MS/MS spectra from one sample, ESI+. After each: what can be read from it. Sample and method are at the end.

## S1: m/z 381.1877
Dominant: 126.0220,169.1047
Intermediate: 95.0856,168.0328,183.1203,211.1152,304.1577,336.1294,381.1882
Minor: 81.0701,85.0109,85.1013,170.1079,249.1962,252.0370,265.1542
Losses from the precursor: C2H7N to 336.1294. Low-mass fragments fit 95.0856 C7H11+. Candidate ion formulas, none certain: C16H33N2O4S2+ (score 0.29, explains 90%). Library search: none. Eluted at 250 s.

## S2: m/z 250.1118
Dominant: 182.0497 [C6H8N5S+ (C5H8 lost)],250.1121 [C11H16N5S+ (precursor)]
Intermediate: 69.0703 [C5H9+],194.0495 [C7H8N5S+ (C4H8 lost)]
Minor: 134.0463
[M+H]+ of C11H15N5S; best candidate, uncertain: N-(3-methylbut-2-enyl)-2-methylsulfanyl-7H-purin-6-amine, CSc1nc(NCC=C(C)C)c2[nH]cnc2n1. Confidence 0.62. Eluted at 250 s.
Possible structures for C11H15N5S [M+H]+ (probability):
0.62 N-(3-methylbut-2-enyl)-2-methylsulfanyl-7H-purin-6-amine, CSc1nc(NCC=C(C)C)c2[nH]cnc2n1
0.38 none of these

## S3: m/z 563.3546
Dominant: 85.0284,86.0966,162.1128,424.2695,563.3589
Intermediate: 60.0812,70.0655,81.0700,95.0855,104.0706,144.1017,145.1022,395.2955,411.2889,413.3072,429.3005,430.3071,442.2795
Low-mass fragments fit 162.1128 C7H16NO3+, 144.1017 C7H14NO2+, 104.0706 C4H10NO2+, 95.0855 C7H11+, 86.0966 C5H12N+, 85.0284 C4H5O2+, 81.0700 C6H9+, 70.0655 C4H8N+, 60.0812 C3H10N+. Formula: undetermined. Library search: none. Eluted at 252 s.

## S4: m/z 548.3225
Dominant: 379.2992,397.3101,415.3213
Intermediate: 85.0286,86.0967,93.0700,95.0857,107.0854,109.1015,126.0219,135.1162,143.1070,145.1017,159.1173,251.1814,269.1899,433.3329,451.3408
The ion is C27H50NO8S+. Eluted at 252 s.

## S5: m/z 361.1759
Dominant: 297.1231 [C17H17N2O3+ (C2H8O2 lost)],329.1505 [C18H21N2O4+ (CH4O lost)]
Intermediate: 79.0544 [C6H7+],81.0703 [C6H9+],85.0287 [C4H5O2+],93.0699 [C7H9+],95.0857 [C7H11+],109.1012 [C8H13+],119.0852 [C9H11+],121.1014 [C9H13+],253.1347 [C16H17N2O+],254.1053 [C15H14N2O2+•],255.1128 [C15H15N2O2+],269.1296 [C16H17N2O2+ (C3H8O3 lost)],298.1282,301.1181 [C16H17N2O4+ (C3H8O lost)],314.1261 [C17H18N2O4+•],316.1425 [C17H20N2O4+•]
Likely formula C19H24N2O5 ([M+H]+, ion C19H25N2O5+). Confidence 0.83. Eluted at 252 s.

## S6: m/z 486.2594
Dominant: 180.1022 [C10H14NO2+],194.0816 [C10H12NO3+]
Intermediate: 81.0702 [C6H9+],86.0967 [C5H12N+],93.0699 [C7H9+],95.0857 [C7H11+],105.0699 [C8H9+],107.0858 [C8H11+],109.1016 [C8H13+],119.0856 [C9H11+],121.1012 [C9H13+],133.1013 [C10H13+],145.1011 [C11H13+],152.0709 [C8H10NO2+],166.0867 [C9H12NO2+],168.1020 [C9H14NO2+],293.1856 [C16H25N2O3+],353.2495
Likely formula C26H35N3O6 ([M+H]+, ion C26H36N3O6+). A better scan would help confirm this. Confidence 0.75. Eluted at 253 s.

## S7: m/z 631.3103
Dominant: 202.0840 [C10H13NNaO2+],204.0633 [C9H11NNaO3+],329.1472
Intermediate: 70.0655 [C4H8N+],86.0965 [C5H12N+],132.0420 [C6H7NNaO+],146.0578 [C7H9NNaO+],205.0701,325.1520,326.1564,327.1314,330.1510
Minor: 84.0811,631.3103 [C33H44N4NaO7+ (precursor)]
Tentative composition C33H44N4NaO7+. Confidence 0.51. Eluted at 253 s.
Possible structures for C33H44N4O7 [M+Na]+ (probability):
0.25 CCC1=C(C)C(Cc2[nH]c(Cc3[nH]c(CC4NC(=O)C(C)=C4CCO)c(C)c3CCC(=O)O)c(CCC(=O)O)c2C)NC1=O
0.75 none of these

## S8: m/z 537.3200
Dominant: 85.0285 [C4H5O2+],385.3111,537.3188 [C25H49N2O8S+ (precursor)]
Intermediate: 60.0813 [C3H10N+],86.0966 [C5H12N+],93.0701 [C7H9+],95.0856 [C7H11+],107.0855 [C8H11+],126.0218 [C2H8NO3S+],129.0911 [C7H13O2+],144.1018 [C7H14NO2+],145.1015 [C11H13+],148.0041,159.1171 [C12H15+],325.2372 [C19H33O4+],386.3139,403.3241 [C23H47O3S+],412.3059 [C23H42NO5+]
Likely formula C25H48N2O8S ([M+H]+, ion C25H49N2O8S+). Confidence 0.88. Eluted at 254 s.
Possible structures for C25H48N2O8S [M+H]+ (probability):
0.21 C[N+](C)(C)CC(CC(=O)[O-])OC(=O)CCCCCCCCCCCCCCC(=O)NCCS(=O)(=O)O (in silico)
0.79 none of these

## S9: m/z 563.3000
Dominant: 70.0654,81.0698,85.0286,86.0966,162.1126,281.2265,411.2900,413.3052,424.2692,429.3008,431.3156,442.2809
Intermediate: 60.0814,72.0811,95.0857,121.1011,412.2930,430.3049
Low-mass fragments fit 162.1126 C7H16NO3+, 121.1011 C9H13+, 95.0857 C7H11+, 86.0966 C5H12N+, 85.0286 C4H5O2+, 81.0698 C6H9+, 72.0811 C4H10N+, 70.0654 C4H8N+, 60.0814 C3H10N+. Formula: undetermined. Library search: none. Eluted at 255 s.

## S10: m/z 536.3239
Dominant: 85.0286 [C4H5O2+],126.0220,412.3063 [C23H42NO5+]
Intermediate: 60.0813,81.0701 [C6H9+],95.0856 [C7H11+],109.1014 [C8H13+],121.1013 [C9H13+],135.1169 [C10H15+],144.1020,205.1955 [C15H25+],223.2055 [C15H27O+],287.2214 [C16H31O4+],358.2055 [C18H32NO4S+],376.2160 [C18H34NO5S+],385.3109,403.3220,411.3233
Tentative composition C26H50NO8S+. A better scan would help confirm this. Confidence 0.71. Eluted at 257 s.

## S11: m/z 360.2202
Dominant: 81.0701 [C6H9+],95.0856 [C7H11+],131.0856 [C10H11+],145.1014 [C11H13+],187.1485 [C14H19+],201.1638 [C15H21+],211.1485 [C16H19+],223.1698 [C14H23O2+],229.1589 [C16H21O+],237.1850 [C15H25O2+],247.1694 [C16H23O2+],279.1410 [C16H23O2S+ (C2H11NO2 lost)],343.1941 [C18H31O4S+ (NH3 lost)]
Intermediate: 119.0857 [C9H11+],121.1013 [C9H13+],149.0963 [C10H13O+],163.1118 [C11H15O+],360.2196 [C18H34NO4S+ (precursor)]
Tentative composition C18H34NO4S+. Confidence 0.76. Eluted at 257 s.

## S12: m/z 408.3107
Dominant: 355.2636 [C24H35O2+ (2 H2O + NH3 lost)],373.2741 [C24H37O3+ (H2O + NH3 lost)]
Intermediate: 107.0856 [C8H11+],145.1013 [C11H13+],159.1169 [C12H15+],199.1481 [C15H19+],213.1639 [C16H21+],337.2521 [C24H33O+ (H9NO3 lost)],356.2670
Minor: 81.0701,105.0699,119.0855 [C9H11+],133.1013,147.1169 [C11H15+],227.1794,241.1954,245.1537,319.2419 [C24H31+ (H11NO4 lost)]
Tentatively 7alpha-hydroxy-3-oxo-5beta-cholan-24-oate, CC(CCC(=O)O)C1CCC2C3C(O)CC4CC(=O)CCC4(C)C3CCC12C or a related isomer (C24H38O4, [M+NH4]+). Class: Steroids and steroid derivatives. Confidence 0.69. Eluted at 258 s.
Possible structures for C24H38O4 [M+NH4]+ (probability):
0.30 Apocholic acid, CC(CCC(=O)O)C1CCC2=C3CCC4CC(O)CCC4(C)C3CC(O)C21C
0.12 7alpha-hydroxy-3-oxo-5beta-cholan-24-oate, CC(CCC(=O)O)C1CCC2C3C(O)CC4CC(=O)CCC4(C)C3CCC12C
0.58 none of these

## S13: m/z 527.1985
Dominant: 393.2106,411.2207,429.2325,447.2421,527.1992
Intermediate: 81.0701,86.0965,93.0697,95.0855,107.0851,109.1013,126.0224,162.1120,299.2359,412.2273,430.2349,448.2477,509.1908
Losses from the precursor: SO3 to 447.2421. Low-mass fragments fit 109.1013 C8H13+, 107.0851 C8H11+, 95.0855 C7H11+, 93.0697 C7H9+, 86.0965 C5H12N+, 81.0701 C6H9+. Candidate ion formulas, none certain: C31H31N2O4S+ (score 0.18, explains 84%); C23H35N4O6S2+ (score 0.14, explains 94%). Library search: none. Eluted at 259 s.

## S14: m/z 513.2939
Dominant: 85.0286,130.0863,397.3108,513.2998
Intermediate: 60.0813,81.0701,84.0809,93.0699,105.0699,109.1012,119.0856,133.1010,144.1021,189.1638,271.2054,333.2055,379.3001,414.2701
Low-mass fragments fit 144.1021 C7H14NO2+, 133.1010 C10H13+, 130.0863 C6H12NO2+, 119.0856 C9H11+, 109.1012 C8H13+, 105.0699 C8H9+, 93.0699 C7H9+, 85.0286 C4H5O2+, 84.0809 C5H10N+, 81.0701 C6H9+, 60.0813 C3H10N+. Formula: undetermined. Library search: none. Eluted at 259 s.

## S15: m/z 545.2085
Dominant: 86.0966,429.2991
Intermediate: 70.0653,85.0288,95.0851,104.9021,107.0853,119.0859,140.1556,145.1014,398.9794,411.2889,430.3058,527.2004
Low-mass fragments fit 145.1014 C11H13+, 119.0859 C9H11+, 107.0853 C8H11+, 95.0851 C7H11+, 86.0966 C5H12N+, 85.0288 C4H5O2+, 70.0653 C4H8N+. Formula: undetermined. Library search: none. Eluted at 259 s.

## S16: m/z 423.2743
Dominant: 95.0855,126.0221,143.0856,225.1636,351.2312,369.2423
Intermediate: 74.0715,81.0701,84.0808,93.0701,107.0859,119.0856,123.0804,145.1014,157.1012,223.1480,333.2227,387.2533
Losses from the precursor: 2 H2O to 387.2533, 3 H2O to 369.2423. Low-mass fragments fit 157.1012 C12H13+, 145.1014 C11H13+, 143.0856 C11H11+, 123.0804 C8H11O+, 119.0856 C9H11+, 107.0859 C8H11+, 95.0855 C7H11+, 93.0701 C7H9+, 84.0808 C5H10N+, 81.0701 C6H9+, 74.0715 C2H8N3+. Formula: undetermined. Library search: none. Eluted at 260 s.

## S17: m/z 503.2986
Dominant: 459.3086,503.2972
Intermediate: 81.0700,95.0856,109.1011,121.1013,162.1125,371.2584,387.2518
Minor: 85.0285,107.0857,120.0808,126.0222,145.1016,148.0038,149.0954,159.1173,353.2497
Losses from the precursor: CO2 to 459.3086. Low-mass fragments fit 162.1125 C7H16NO3+, 159.1173 C12H15+, 145.1016 C11H13+, 121.1013 C9H13+, 120.0808 C8H10N+, 109.1011 C8H13+, 107.0857 C8H11+, 95.0856 C7H11+, 85.0285 C4H5O2+, 81.0700 C6H9+. Formula: undetermined. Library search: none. Eluted at 260 s.

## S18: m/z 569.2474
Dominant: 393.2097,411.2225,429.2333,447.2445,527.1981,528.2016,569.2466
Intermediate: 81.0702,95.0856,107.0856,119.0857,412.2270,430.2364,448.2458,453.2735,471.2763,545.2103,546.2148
Low-mass fragments fit 119.0857 C9H11+, 107.0856 C8H11+, 95.0856 C7H11+, 81.0702 C6H9+. Formula: undetermined. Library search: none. Eluted at 261 s.

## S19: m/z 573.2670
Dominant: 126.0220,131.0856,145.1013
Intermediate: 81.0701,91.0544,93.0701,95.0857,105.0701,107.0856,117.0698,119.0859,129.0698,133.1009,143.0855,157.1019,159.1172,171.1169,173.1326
Low-mass fragments fit 173.1326 C13H17+, 171.1169 C13H15+, 159.1172 C12H15+, 157.1019 C12H13+, 145.1013 C11H13+, 143.0855 C11H11+, 133.1009 C10H13+, 131.0856 C10H11+, 129.0698 C10H9+, 119.0859 C9H11+, 117.0698 C9H9+, 107.0856 C8H11+, 105.0701 C8H9+, 95.0857 C7H11+, 93.0701 C7H9+, 91.0544 C7H7+, 81.0701 C6H9+. Candidate ion formulas, none certain: C26H41N2O12+ (score 0.15, explains 100%). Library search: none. Eluted at 262 s.

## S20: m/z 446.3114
Dominant: 85.0286 [C4H5O2+],446.3119 [C23H44NO7+ (precursor)]
Intermediate: 60.0813 [C3H10N+],81.0702 [C6H9+],93.0700 [C7H9+],95.0855 [C7H11+],107.0857 [C8H11+],109.1014 [C8H13+],119.0858 [C9H11+],121.1012 [C9H13+],133.1012 [C10H13+],144.1022 [C7H14NO2+],145.0499 [C6H9O4+],147.1169 [C11H15+],189.1640 [C14H21+],203.1799 [C15H23+],249.1853
A weak lead: CAR 16:1;O3, C23H43NO7, [M+H]+. Confidence 0.85. Eluted at 262 s.

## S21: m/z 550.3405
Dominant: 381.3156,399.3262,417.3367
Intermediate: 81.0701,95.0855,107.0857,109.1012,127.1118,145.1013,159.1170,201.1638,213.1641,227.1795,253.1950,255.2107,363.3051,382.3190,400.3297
Likely formula C27H48O8S ([M+NH4]+, ion C27H52NO8S+). Eluted at 263 s.

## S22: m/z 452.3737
Dominant: 381.3156 [C27H41O+ (H9NO3 lost)],399.3261 [C27H43O2+ (2 H2O + NH3 lost)]
Intermediate: 81.0701 [C6H9+],95.0856 [C7H11+],99.0805 [C6H11O+],107.0855 [C8H11+],109.1012 [C8H13+],119.0857 [C9H11+],145.1013 [C11H13+],147.1169 [C11H15+],159.1171 [C12H15+],213.1639 [C16H21+],227.1799 [C17H23+],253.1951,255.2105,363.3051 [C27H39+ (H11NO4 lost)],382.3193,417.3358 [C27H45O3+ (H2O + NH3 lost)]
Likely formula C27H46O4 ([M+NH4]+, ion C27H50NO4+). Confidence 0.97. Eluted at 264 s.
Possible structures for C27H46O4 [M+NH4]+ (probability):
0.12 3alpha,7alpha,12alpha-trihydroxy-5beta-cholestan-26-al, CC(C=O)CCCC(C)C1CCC2C3C(O)CC4CC(O)CCC4(C)C3CC(O)C12C
0.04 5-Cholestene-3beta,7alpha,12alpha,25-tetrol, CC(CCCC(C)(C)O)C1CCC2C3C(O)C=C4CC(O)CCC4(C)C3CC(O)C12C
0.03 CC(CCC(O)C(C)(C)O)C1CCC2C3C(O)CC4CC(=O)CCC4(C)C3CCC12C
0.81 none of these

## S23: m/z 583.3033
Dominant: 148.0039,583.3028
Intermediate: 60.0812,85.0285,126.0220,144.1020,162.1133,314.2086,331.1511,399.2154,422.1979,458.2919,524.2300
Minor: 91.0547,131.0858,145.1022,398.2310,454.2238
Low-mass fragments fit 144.1020 C7H14NO2+, 85.0285 C4H5O2+, 60.0812 C3H10N+. Formula: undetermined. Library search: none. Eluted at 264 s.

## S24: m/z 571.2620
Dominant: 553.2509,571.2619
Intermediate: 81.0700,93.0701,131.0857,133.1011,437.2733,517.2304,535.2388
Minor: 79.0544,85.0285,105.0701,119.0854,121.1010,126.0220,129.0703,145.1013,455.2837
Losses from the precursor: H2O to 553.2509, 3 H2O to 517.2304. Low-mass fragments fit 145.1013 C11H13+, 133.1011 C10H13+, 131.0857 C10H11+, 129.0703 C10H9+, 121.1010 C9H13+, 119.0854 C9H11+, 105.0701 C8H9+, 93.0701 C7H9+, 85.0285 C4H5O2+, 81.0700 C6H9+, 79.0544 C6H7+. Candidate ion formulas, none certain: C25H39N4O11+ (score 0.18, explains 92%). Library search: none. Eluted at 264 s.

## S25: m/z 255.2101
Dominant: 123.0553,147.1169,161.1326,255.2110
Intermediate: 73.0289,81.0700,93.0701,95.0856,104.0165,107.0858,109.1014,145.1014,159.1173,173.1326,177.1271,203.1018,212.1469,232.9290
Tentative composition C19H27+. May be an in-source fragment. Eluted at 265 s.
